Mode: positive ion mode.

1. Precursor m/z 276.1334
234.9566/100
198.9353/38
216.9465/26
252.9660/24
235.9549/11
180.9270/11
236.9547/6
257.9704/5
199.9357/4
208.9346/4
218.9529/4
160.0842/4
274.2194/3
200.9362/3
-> Likely inorganic or metal-containing ion. Estimated probability 0.80. Elutes at 109 s.

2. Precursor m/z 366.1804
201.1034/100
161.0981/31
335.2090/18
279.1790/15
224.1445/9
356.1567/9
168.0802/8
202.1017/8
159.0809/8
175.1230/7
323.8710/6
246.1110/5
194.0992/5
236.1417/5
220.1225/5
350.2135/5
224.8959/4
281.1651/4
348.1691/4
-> Not annotated. Elutes at 70 s.

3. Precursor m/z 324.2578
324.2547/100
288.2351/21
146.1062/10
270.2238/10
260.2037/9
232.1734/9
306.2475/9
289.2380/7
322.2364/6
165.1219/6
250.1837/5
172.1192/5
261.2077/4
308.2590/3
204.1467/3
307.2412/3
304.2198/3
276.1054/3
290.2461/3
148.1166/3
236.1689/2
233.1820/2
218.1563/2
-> Mass differences fit H2O to 306.2475, 2 H2O to 288.2351, 3 H2O to 270.2238. Small ions: 165.1219 C6H17N2O3+. Elutes at 106 s.

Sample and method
Organisms in the study include: Streptomyces cattleya RLe1, Streptomyces mobaraensis RLe3, Streptomyces albospinus RLe7, Streptomyces lividans RLe9
Acquired on: micrOTOF-Q II
Run details: time: 96 hours; medium: solid medium
Study: Lychnophora ericoides Endophytes Coculture 02
Keywords: Lychnophora ericoides, Actinobacteria, Endophytes, Fungi, Streptomyces, Kitasatospora
Repository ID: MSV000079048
